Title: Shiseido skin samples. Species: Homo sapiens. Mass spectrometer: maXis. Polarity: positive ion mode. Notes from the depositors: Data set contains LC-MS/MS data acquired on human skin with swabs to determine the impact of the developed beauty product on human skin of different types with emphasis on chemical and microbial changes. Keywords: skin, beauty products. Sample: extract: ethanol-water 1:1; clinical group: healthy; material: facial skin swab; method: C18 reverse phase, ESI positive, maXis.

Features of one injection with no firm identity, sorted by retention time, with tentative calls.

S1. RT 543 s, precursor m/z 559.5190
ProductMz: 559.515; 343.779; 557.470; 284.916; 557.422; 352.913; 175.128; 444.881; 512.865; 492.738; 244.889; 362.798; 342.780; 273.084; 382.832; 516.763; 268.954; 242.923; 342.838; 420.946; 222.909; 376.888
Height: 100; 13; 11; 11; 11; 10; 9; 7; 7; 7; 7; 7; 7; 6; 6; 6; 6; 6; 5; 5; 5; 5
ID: Composition C34H68N2NaO2+; not identified further. This ion alone may not settle the call.

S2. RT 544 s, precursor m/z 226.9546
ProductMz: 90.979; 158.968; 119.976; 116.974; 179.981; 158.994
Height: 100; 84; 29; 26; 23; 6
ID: Likely salt cluster ion: C3HO4F3Na3+. This scan alone may not settle the call. Confidence 0.94.

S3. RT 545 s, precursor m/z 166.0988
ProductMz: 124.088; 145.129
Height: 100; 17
annotation: C6H10N3+; -
ID: C8H12N3O+; most likely C8H11N3O as [M+H]+. No structure assigned. Class: Organonitrogen compounds. This scan alone may not settle the call. Confidence 0.86.
